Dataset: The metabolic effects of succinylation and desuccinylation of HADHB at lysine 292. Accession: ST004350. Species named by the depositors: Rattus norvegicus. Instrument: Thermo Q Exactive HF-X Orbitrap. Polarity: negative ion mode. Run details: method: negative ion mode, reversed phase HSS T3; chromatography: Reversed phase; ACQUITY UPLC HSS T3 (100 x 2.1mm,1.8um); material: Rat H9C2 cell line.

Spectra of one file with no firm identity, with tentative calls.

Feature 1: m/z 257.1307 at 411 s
# Weak (<15%)
59.013 [C2H3O2-]; 74.024; 81.034 [C5H5O-]; 211.206; 222.156
# Strong (>15%)
83.049 [C5H7O-]; 221.154 [C14H21O2- (HCl lost)]
Tentative composition C14H22ClO2-.

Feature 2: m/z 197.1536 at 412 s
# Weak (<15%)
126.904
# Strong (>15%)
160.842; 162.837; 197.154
The ion is C12H21O2-. Much of the strong signal is not assigned to this ion.

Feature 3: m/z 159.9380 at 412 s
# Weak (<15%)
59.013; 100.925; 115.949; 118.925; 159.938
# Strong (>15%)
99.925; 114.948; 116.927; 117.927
Likely inorganic or metal-containing ion.
